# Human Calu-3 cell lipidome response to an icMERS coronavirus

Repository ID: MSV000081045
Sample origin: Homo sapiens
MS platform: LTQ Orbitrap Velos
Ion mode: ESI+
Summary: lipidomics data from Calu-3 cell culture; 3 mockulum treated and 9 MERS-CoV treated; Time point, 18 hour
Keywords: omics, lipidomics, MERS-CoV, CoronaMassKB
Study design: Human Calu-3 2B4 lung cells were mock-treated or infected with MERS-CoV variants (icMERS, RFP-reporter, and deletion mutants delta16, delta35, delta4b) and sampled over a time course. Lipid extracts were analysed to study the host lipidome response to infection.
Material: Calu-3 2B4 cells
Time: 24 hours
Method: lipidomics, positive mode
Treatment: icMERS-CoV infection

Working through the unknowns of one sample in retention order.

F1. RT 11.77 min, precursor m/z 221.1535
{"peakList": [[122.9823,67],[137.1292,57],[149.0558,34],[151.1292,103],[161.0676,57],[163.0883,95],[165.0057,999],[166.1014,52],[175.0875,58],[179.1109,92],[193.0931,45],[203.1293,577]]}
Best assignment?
The ion is C14H21O2+. This scan alone may not settle the call. Some main peaks are unassigned, so the spectrum may be mixed.

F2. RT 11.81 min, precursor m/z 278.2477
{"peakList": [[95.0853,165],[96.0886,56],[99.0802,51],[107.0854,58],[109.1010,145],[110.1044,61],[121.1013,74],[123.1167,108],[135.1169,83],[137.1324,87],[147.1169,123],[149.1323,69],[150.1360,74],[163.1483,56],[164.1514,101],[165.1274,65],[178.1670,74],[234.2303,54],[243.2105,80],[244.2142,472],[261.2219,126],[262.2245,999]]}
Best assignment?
The ion is C18H32NO+. This scan alone may not settle the call. Some main peaks are unassigned, so the spectrum may be mixed.

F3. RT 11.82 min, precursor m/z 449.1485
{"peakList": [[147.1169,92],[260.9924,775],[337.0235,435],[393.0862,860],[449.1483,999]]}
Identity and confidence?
Mass differences fit C4H8 to 393.0862. Small ions: 147.1169 C11H15+. Ranked ion formulas (unconfirmed): C19H31O8P2+ (92% of fragment height); C24H27NaO5P+ (92% of fragment height). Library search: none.

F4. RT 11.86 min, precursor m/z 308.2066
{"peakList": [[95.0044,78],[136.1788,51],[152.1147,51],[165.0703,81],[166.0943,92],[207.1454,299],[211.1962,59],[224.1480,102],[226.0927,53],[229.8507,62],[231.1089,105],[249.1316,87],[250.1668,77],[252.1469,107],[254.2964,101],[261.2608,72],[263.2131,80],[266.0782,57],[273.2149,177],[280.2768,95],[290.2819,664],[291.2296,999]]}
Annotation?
Best ion formula, uncertain: C14H30NO6+. This ion alone may not settle the call. Some main peaks are unassigned, so the spectrum may be mixed.

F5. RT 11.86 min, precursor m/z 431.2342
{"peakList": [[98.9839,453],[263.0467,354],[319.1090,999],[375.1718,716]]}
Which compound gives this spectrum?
Mass differences fit C4H8 to 375.1718. Ranked ion formulas (unconfirmed): C25H36O4P+ (85% of fragment height). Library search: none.

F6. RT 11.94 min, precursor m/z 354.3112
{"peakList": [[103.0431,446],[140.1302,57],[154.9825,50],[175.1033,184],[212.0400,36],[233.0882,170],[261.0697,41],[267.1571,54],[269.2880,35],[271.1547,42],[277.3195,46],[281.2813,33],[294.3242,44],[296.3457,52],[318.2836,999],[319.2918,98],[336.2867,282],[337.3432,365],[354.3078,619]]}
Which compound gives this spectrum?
Reads as siloxane background ion. This scan alone may not settle the call.

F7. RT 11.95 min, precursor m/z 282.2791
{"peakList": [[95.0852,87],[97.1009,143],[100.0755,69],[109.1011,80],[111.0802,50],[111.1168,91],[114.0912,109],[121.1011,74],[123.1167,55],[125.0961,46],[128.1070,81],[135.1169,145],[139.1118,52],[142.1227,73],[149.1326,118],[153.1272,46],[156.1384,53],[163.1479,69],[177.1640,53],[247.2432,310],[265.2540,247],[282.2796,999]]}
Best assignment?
Tentatively the lipid FA 18:1 amide (C18H35NO, [M+H]+).
Peaks: 282.2796 C18H36NO+ precursor; 247.2432 C18H31+ loss of H2O + NH3; 156.1384 C9H18NO+; 153.1272 C10H17O+; 149.1326 C11H17+; 142.1227 C8H16NO+; 139.1118 C9H15O+; 135.1169 C10H15+; 128.1070 C7H14NO+; 125.0961 C8H13O+; 123.1167 C9H15+; 121.1011 C9H13+; 114.0912 C6H12NO+; 111.1168 C8H15+; 111.0802 C7H11O+; 109.1011 C8H13+; 100.0755 C5H10NO+; 97.1009 C7H13+; 95.0852 C7H11+

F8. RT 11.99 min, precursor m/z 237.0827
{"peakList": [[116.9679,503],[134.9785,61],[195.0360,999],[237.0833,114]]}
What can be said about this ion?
Reads as calcium adduct ion (CaC8H21O3S+).

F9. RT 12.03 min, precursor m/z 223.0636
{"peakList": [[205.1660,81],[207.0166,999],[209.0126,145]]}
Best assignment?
Reads as siloxane background ion. This scan alone may not settle the call.

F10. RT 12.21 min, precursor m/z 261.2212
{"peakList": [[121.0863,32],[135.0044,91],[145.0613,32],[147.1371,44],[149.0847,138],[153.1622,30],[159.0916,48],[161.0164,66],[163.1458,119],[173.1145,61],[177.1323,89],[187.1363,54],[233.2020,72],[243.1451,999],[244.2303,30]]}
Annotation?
The ion is C18H29O+. This scan alone may not settle the call. Some main peaks are unassigned, so the spectrum may be mixed.

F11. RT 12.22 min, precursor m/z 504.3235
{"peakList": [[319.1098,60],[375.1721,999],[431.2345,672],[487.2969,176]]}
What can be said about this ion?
Best ion formula, uncertain: C29H47NO4P+.
Peaks: 487.2969 C29H44O4P+ loss of NH3; 431.2345 C25H36O4P+ loss of C4H11N; 375.1721 C21H28O4P+; 319.1098 C17H20O4P+
Possible structures for C29H43O4P [M+NH4]+ (probability): CC(C)(C)c1cc2c(c(C(C)(C)C)c1)OP(=O)(O)Oc1c(cc(C(C)(C)C)cc1C(C)(C)C)C2, p=47%; something else, p=53%

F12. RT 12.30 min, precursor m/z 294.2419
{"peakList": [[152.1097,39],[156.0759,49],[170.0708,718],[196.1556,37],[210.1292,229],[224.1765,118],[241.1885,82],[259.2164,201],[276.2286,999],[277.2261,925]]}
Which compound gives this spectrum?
Best ion formula, uncertain: C18H32NO2+. Some main peaks are unassigned, so the spectrum may be mixed.

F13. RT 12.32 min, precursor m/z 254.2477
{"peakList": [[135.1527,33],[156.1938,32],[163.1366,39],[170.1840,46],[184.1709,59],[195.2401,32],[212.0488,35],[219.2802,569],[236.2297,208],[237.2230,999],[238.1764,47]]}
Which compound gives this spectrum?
The ion is C16H32NO+. This scan alone may not settle the call.

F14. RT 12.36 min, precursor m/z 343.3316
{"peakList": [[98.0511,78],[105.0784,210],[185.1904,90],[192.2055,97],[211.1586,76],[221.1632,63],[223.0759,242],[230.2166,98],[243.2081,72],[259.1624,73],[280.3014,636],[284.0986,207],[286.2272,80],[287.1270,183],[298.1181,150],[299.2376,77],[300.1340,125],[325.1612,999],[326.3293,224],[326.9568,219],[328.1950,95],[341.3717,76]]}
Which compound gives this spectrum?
Best ion formula, uncertain: C20H43N2O2+. This scan alone may not settle the call.

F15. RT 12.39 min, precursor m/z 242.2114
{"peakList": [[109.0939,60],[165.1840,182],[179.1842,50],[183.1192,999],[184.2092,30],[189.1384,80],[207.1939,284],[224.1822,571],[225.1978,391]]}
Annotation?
The ion is C14H28NO2+. This scan alone may not settle the call. Some main peaks are unassigned, so the spectrum may be mixed.

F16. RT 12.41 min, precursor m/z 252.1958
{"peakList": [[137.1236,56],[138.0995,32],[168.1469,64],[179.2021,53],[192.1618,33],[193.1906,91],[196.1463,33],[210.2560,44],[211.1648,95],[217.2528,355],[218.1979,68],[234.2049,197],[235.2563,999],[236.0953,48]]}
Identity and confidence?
Best ion formula, uncertain: C15H26NO2+. Some main peaks are unassigned, so the spectrum may be mixed.

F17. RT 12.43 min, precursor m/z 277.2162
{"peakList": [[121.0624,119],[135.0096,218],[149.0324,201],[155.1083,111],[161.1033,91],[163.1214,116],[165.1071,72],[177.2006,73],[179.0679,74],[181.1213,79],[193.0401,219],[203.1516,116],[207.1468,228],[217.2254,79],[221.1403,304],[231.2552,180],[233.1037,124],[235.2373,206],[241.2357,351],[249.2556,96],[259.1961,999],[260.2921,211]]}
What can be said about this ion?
The ion is C18H29O2+. This scan alone may not settle the call. Some main peaks are unassigned, so the spectrum may be mixed.

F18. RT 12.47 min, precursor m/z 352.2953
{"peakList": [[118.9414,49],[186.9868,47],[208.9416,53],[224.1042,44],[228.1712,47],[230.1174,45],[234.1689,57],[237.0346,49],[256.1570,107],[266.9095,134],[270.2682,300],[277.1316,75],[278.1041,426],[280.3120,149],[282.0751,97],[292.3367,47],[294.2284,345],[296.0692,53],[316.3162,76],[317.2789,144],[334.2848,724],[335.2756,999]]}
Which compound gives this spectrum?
Best ion formula, uncertain: C20H38N3O2+.

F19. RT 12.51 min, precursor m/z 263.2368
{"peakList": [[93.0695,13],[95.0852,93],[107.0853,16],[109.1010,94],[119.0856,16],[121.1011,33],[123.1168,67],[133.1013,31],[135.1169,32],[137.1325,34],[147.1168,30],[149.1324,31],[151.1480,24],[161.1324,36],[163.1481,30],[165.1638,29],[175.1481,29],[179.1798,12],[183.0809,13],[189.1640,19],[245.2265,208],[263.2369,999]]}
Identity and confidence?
Likely the lipid FA 18:2 (C18H32O2, [M+H-H2O]+).
Peaks: 263.2369 C18H31O+ precursor; 245.2265 C18H29+ loss of H2O; 189.1640 C14H21+ loss of C4H10O; 179.1798 C13H23+ loss of C5H8O; 175.1481 C13H19+ loss of C5H12O; 165.1638 C12H21+ loss of C6H10O; 163.1481 C12H19+; 161.1324 C12H17+; 151.1480 C11H19+; 149.1324 C11H17+; 147.1168 C11H15+; 137.1325 C10H17+; 135.1169 C10H15+; 133.1013 C10H13+; 123.1168 C9H15+; 121.1011 C9H13+; 119.0856 C9H11+; 109.1010 C8H13+; 107.0853 C8H11+; 95.0852 C7H11+; 93.0695 C7H9+

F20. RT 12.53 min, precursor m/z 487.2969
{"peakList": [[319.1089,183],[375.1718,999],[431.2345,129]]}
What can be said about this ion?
Tentatively CC(C)(C)c1cc2c(c(C(C)(C)C)c1)OP(=O)(O)Oc1c(cc(C(C)(C)C)cc1C(C)(C)C)C2 (C29H43O4P, [M+H]+). Class: Organic phosphoric acids and derivatives.
Peaks: 431.2345 C25H36O4P+ loss of C4H8; 375.1718 C21H28O4P+; 319.1089 C17H20O4P+
Possible structures for C29H43O4P [M+H]+ (probability): CC(C)(C)c1cc2c(c(C(C)(C)C)c1)OP(=O)(O)Oc1c(cc(C(C)(C)C)cc1C(C)(C)C)C2, p=53%; CC(C)(C)c1ccc2c(C(C)(C)C)c1Cc1c(C(C)(C)C)ccc(c1C(C)(C)C)OP(=O)(O)O2, p=4%; COP1(=O)Oc2c(cc(C(C)(C)C)cc2C(C)(C)C)-c2cc(C(C)(C)C)cc(C(C)(C)C)c2O1, p=4%; CC(C)(C)c1cc2c(c(C(C)(C)C)c1)Cc1c(cc(C(C)(C)C)cc1C(C)(C)C)OP(=O)(O)O2, p=4%; something else, p=35%

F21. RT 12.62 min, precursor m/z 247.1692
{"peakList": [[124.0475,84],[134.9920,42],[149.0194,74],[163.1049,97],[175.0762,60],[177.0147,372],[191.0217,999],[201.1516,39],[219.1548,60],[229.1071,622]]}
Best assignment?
The ion is C16H23O2+. This scan alone may not settle the call. Some main peaks are unassigned, so the spectrum may be mixed.

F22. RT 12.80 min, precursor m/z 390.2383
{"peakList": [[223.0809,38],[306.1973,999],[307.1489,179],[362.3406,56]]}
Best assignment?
Ranked ion formulas (unconfirmed): C21H32N3O4+ (50% of fragment height). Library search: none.
